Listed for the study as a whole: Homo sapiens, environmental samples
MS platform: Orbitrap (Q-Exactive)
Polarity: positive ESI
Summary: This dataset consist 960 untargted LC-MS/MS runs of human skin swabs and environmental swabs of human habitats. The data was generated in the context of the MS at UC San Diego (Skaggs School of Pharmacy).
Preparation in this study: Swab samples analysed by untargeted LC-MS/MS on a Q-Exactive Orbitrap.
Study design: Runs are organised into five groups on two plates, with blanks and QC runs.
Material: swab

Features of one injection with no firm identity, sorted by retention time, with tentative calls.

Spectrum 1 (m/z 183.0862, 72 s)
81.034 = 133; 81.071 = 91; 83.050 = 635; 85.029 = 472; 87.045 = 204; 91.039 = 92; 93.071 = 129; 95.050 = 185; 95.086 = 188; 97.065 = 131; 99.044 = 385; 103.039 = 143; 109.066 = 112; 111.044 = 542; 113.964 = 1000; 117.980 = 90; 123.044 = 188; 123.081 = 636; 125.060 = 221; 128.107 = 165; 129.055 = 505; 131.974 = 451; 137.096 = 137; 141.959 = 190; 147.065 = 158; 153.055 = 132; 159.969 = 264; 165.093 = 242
Ion formula probably C6H15O6+. Another ion of the same compound would help confirm this. Much of the strong signal is not assigned to this ion.

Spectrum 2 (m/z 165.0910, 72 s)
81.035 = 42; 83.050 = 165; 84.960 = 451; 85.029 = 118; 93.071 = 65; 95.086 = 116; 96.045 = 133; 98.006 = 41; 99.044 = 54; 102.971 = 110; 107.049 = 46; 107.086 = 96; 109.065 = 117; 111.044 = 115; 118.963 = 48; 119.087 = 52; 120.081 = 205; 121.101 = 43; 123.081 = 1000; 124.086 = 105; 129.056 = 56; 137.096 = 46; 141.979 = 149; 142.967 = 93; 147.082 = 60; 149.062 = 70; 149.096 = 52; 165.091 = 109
Low-mass fragments fit 149.096 C10H13O+, 120.081 C8H10N+, 111.044 C6H7O2+, 109.065 C7H9O+, 107.086 C8H11+, 99.044 C5H7O2+, 96.045 C5H6NO+, 95.086 C7H11+, 85.029 C4H5O2+, 83.050 C5H7O+. No formula scored well. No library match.

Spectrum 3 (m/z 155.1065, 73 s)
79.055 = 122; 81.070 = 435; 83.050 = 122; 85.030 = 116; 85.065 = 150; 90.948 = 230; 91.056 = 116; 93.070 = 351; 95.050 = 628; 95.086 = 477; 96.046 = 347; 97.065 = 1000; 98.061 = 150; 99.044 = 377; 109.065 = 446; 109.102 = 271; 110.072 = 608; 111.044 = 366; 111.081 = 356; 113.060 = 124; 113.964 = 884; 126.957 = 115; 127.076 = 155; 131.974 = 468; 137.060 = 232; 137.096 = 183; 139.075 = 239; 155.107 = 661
Ion C9H15O2+, likely [M+H]+ of C9H14O2; structure open.
Annotated peaks: 79.055 C6H7+ | 81.070 C6H9+ | 83.050 C5H7O+ | 85.065 C5H9O+ | 93.070 C7H9+ | 95.050 C6H7O+ | 95.086 C7H11+ | 97.065 C6H9O+ | 99.044 C5H7O2+ | 109.065 C7H9O+ | 109.102 C8H13+ | 111.044 C6H7O2+ | 111.081 C7H11O+ | 113.060 C6H9O2+ | 127.076 C7H11O2+ | 137.096 C9H13O+ | 139.075 C8H11O2+ | 155.107 precursor

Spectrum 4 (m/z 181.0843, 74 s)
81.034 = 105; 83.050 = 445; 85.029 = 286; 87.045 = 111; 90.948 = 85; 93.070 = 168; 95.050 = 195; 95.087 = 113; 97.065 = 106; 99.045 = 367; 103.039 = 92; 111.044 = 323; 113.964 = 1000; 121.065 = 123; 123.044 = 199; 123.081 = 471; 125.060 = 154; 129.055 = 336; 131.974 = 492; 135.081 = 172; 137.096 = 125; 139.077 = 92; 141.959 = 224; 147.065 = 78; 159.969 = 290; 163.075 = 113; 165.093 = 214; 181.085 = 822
Precursor loses H2O to 163.075. Low-mass fragments fit 135.081 C9H11O+, 129.055 C6H9O3+, 125.060 C7H9O2+, 123.044 C7H7O2+, 121.065 C8H9O+, 111.044 C6H7O2+, 103.039 C4H7O3+, 99.045 C5H7O2+, 97.065 C6H9O+, 87.045 C4H7O2+, 85.029 C4H5O2+, 83.050 C5H7O+. No formula scored well. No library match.

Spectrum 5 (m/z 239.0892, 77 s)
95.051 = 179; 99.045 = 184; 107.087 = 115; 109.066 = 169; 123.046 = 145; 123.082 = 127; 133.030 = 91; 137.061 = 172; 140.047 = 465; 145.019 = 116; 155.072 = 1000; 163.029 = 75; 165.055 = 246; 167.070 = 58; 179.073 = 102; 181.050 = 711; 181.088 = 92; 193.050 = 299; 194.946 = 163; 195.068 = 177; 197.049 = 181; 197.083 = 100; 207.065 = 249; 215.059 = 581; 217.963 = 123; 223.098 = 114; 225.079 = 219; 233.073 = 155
Ion formula probably C10H16NaO5+. This scan alone may not settle the call. Much of the strong signal is not assigned to this ion.

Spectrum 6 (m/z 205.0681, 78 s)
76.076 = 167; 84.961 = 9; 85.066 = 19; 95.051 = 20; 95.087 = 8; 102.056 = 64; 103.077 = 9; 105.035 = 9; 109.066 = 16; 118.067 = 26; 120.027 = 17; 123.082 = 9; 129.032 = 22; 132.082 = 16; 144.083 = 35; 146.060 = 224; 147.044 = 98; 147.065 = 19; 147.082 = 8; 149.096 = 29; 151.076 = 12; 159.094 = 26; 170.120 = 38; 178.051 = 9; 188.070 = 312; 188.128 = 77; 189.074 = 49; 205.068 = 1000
Ion formula probably C6H14NaO6+. This spectrum alone may not be enough to confirm it.

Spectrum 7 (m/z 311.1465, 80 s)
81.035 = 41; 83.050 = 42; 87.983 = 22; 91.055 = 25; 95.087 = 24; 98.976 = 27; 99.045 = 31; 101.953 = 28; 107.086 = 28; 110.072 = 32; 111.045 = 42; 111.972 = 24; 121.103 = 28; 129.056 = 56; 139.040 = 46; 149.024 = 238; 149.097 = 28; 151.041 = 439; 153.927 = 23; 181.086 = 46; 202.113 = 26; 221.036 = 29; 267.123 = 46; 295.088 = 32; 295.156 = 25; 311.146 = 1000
Ion formula probably C14H24NaO6+.

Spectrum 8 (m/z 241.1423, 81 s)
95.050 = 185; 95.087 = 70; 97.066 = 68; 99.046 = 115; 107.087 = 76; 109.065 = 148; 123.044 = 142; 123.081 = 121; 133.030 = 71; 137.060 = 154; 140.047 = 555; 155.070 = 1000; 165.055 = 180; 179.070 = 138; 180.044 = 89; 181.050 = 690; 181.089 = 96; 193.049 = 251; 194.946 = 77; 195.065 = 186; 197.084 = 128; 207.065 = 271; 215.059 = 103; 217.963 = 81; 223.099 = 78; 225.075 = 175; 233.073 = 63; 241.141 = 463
Ion formula probably C13H21O4+. This scan alone may not settle the call.
Structure candidates for C13H20O4 [M+H]+, most likely first: 0.06 tridecane-2,5,8,11-tetrone, CCC(=O)CCC(=O)CCC(=O)CCC(C)=O | 0.04 tridecane-2,5,8,12-tetrone, CC(=O)CCCC(=O)CCC(=O)CCC(C)=O | 0.04 tridecane-2,5,9,12-tetrone, CC(=O)CCC(=O)CCCC(=O)CCC(C)=O | 0.86 something else
Annotated peaks: 95.050 C6H7O+ | 109.065 C7H9O+ | 123.044 C7H7O2+ | 137.060 C8H9O2+ | 140.047 C7H8O3+• | 155.070 C8H11O3+ | 179.070 C10H11O3+

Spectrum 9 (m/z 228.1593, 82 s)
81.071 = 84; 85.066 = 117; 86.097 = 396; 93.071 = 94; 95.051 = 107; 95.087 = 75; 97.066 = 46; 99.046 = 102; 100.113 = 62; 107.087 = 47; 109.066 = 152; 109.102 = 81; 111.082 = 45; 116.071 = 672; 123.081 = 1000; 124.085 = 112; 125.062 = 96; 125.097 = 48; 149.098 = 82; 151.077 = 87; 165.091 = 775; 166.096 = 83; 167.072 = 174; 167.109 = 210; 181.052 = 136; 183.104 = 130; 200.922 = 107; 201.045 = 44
Ion C12H22NO3+, likely [M+H]+ of C12H21NO3; structure open. This scan alone may not settle the call.
Annotated peaks: 86.097 C5H12N+ | 95.087 C7H11+ | 100.113 C6H14N+ | 109.102 C8H13+ | 116.071 C5H10NO2+ | 165.091 C10H13O2+

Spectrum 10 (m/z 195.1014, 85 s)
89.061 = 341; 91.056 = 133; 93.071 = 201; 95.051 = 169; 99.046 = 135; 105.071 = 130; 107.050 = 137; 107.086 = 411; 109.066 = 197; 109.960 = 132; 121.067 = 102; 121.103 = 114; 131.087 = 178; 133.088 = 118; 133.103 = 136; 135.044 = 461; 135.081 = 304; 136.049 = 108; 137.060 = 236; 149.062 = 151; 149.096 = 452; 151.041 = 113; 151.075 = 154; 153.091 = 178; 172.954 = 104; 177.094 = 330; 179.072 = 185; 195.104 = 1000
Precursor loses C2H2O to 153.091, CH2O2 to 149.096, C2H4O2 to 135.081. Tentative formulas, best first: C11H15O3+ (45% of fragment height). If right, neutral C11H14O3, [M+H]+. If C11H15O3+: peaks explained: 153.091 C9H13O2+, 151.075 C9H11O2+, 149.096 C10H13O+, 137.060 C8H9O2+, 135.081 C9H11O+, 135.044 C8H7O2+, 107.086 C8H11+, 107.050 C7H7O+. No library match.

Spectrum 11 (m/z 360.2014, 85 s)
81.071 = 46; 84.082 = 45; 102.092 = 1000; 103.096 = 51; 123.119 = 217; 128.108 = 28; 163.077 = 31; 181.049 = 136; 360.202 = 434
Low-mass fragments fit 102.092 C5H12NO+. Tentative formulas, best first: C17H30NO7+ (34% of fragment height). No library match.

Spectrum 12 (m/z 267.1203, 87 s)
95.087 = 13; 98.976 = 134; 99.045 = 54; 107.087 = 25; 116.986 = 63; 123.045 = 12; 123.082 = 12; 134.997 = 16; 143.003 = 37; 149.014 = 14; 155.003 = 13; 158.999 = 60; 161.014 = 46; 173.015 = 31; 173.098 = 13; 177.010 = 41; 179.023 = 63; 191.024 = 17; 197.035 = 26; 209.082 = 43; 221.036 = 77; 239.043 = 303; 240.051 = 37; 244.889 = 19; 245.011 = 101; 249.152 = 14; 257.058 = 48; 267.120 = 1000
Ion formula probably C12H20NaO5+. This scan alone may not settle the call.

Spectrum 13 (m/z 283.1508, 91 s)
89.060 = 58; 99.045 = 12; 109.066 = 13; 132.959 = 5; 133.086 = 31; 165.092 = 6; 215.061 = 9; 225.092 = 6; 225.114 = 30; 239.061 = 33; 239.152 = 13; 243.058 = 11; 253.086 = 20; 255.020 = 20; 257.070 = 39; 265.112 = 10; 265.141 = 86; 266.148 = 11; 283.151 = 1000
Ion formula probably C13H24NaO5+. This scan alone may not settle the call.

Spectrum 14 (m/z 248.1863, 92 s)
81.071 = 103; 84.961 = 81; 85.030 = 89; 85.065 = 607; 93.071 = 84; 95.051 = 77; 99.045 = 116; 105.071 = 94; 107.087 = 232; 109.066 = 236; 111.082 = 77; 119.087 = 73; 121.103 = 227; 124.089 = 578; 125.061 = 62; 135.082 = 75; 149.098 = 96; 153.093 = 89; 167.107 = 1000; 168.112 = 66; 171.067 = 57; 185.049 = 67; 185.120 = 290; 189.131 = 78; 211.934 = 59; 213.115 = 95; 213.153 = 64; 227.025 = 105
Ion C12H26NO4+, likely [M+NH4]+ of C12H22O4; structure open. This scan alone may not settle the call.
Annotated peaks: 81.071 C6H9+ | 85.065 C5H9O+ | 99.045 C5H7O2+ | 111.082 C7H11O+ | 125.061 C7H9O2+ | 167.107 C10H15O2+

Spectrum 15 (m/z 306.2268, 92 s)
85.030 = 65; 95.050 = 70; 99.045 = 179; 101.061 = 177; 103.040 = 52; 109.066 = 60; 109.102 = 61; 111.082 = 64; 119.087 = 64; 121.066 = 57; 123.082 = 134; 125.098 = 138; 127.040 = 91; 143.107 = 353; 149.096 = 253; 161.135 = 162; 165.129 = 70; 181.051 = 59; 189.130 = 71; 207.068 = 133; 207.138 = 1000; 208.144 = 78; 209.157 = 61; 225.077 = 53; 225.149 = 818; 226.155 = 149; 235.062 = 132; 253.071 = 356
Ion formula probably C15H32NO5+. This spectrum alone may not be enough to confirm it.
Annotated peaks: 103.040 C4H7O3+ | 109.102 C8H13+ | 127.040 C6H7O3+ | 143.107 C8H15O2+ | 149.096 C10H13O+ | 207.138 C13H19O2+ | 225.149 C13H21O3+

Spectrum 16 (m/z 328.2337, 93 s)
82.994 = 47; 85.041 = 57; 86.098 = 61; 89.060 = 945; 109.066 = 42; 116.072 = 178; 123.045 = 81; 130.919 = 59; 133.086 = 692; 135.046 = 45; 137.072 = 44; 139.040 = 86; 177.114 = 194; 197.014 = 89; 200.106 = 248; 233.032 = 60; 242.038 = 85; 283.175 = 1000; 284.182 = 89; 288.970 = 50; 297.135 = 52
Ion C14H34NO7+, likely [M+NH4]+ of C14H30O7; structure open. Class: Organooxygen compounds. This scan alone may not settle the call.
Structure candidates for C14H30O7 [M+NH4]+, most likely first: 0.31 CCOCCOCCOCCOCCOCCOCCO | 0.03 CCC(O)COCCOCCOCCOCCOCCO | 0.66 something else
Annotated peaks: 89.060 C4H9O2+ | 123.045 C7H7O2+ | 133.086 C6H13O3+ | 177.114 C11H15NO+• | 283.175 C12H27O7+

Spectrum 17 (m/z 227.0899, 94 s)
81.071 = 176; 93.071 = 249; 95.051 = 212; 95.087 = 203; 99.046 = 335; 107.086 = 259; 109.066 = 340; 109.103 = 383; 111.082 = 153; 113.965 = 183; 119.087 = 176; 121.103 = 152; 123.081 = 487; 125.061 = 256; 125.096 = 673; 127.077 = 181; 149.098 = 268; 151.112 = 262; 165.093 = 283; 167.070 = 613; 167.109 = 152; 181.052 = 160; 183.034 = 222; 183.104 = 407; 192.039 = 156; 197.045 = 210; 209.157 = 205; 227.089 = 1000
Low-mass fragments fit 151.112 C10H15O+, 107.086 C8H11+. No formula scored well. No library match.

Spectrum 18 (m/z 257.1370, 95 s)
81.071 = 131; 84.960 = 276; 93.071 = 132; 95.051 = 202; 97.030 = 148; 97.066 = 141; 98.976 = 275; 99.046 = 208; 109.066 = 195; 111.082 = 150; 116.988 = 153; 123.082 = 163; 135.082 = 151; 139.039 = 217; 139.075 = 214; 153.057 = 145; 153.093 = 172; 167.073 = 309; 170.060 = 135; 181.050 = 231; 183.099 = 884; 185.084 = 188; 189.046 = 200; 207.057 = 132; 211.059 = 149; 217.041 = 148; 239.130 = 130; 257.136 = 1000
Low-mass fragments fit 139.039 C7H7O3+. No formula scored well. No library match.

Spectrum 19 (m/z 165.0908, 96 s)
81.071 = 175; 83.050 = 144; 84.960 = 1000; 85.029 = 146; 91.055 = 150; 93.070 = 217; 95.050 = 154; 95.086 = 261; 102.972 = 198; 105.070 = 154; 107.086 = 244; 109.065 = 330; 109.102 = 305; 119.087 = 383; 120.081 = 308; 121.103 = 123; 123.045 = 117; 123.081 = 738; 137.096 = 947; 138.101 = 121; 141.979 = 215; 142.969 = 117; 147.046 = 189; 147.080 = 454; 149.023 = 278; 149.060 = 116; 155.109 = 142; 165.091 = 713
Precursor loses H2O to 147.080, CO to 137.096, C3H6 to 123.045, C2H4O2 to 105.070. Low-mass fragments fit 137.096 C9H13O+, 123.045 C7H7O2+, 120.081 C8H10N+, 109.102 C8H13+, 109.065 C7H9O+, 107.086 C8H11+, 105.070 C8H9+, 95.086 C7H11+, 95.050 C6H7O+, 93.070 C7H9+, 91.055 C7H7+, 85.029 C4H5O2+, 83.050 C5H7O+, 81.071 C6H9+. No formula scored well. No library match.
